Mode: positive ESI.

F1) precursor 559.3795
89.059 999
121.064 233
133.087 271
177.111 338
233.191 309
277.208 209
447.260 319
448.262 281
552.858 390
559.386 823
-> Tentative composition C30H55O9+. This scan alone may not settle the call. (p = 0.79). Retention 763 s.
Ranked candidates for C30H54O9 [M+H]+: CCCCCCCCc1ccc(OCCOCCOCCOCCOCCOCCOCCOCCO)cc1: 0.07; Anapoe-X-114, CC(C)(C)CC(C)(C)c1ccc(OCCOCCOCCOCCOCCOCCOCCOCCO)cc1: 0.07; CCCCCCCCCCc1ccc(OC(O)COCCOCCOCCOCCOCCOCCO)cc1: 0.04; something else: 0.82
Peaks: 559.386 precursor; 447.260 C22H39O9+; 233.191 C16H25O+; 177.111 C8H17O4+; 121.064 C8H9O+; 89.059 C4H9O2+

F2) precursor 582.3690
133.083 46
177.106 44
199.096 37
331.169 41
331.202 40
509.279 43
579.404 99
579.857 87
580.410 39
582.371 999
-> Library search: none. No confident formula. Retention 878 s.

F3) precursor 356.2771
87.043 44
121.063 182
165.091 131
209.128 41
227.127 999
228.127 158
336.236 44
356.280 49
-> [M+NH4]+ of C20H34O4; best candidate, uncertain: CC(C)(C)CC(C)(C)c1ccc(OCCOCCOCCO)cc1. This scan alone may not settle the call. (p = 0.58). Retention 448 s.
Ranked candidates for C20H34O4 [M+NH4]+: CC(C)(C)CC(C)(C)c1ccc(OCCOCCOCCO)cc1: 0.58; CCCCCC(C)(C)c1ccc(OCCOCCOCCO)cc1: 0.03; something else: 0.39
Peaks: 356.280 precursor; 227.127 C12H19O4+; 165.091 C10H13O2+; 87.043 C4H7O2+

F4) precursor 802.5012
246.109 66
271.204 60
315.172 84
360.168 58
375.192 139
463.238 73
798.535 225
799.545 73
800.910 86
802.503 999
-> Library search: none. No confident formula. Retention 518 s.

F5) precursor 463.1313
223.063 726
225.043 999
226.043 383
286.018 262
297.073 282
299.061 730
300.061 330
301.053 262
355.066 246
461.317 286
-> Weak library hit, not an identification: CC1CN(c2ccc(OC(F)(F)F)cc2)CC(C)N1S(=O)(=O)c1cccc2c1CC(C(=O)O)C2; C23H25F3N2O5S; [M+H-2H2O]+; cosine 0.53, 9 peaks. No confident formula. Retention 285 s.

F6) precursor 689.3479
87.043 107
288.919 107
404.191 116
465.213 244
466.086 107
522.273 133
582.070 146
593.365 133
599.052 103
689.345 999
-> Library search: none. No confident formula. Low-mass fragments fit 87.043 C4H7O2+. Retention 399 s.

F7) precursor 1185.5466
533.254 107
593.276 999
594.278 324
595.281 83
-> Tentative composition C70H73N8O10+. Much of the strong signal is not assigned to this ion. Retention 597 s.

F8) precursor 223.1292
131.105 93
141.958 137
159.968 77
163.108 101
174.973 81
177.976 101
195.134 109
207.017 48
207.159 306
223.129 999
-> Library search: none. No confident formula. Losses from the precursor: CO to 195.134, C2H4O2 to 163.108. Retention 141 s.

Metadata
Organism: Citrus sinensis
Instrument: maXis 4G
Study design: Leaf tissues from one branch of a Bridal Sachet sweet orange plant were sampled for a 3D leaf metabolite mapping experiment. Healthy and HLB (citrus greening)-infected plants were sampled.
This injection: extract: ethanol (100%); material: leaf
Data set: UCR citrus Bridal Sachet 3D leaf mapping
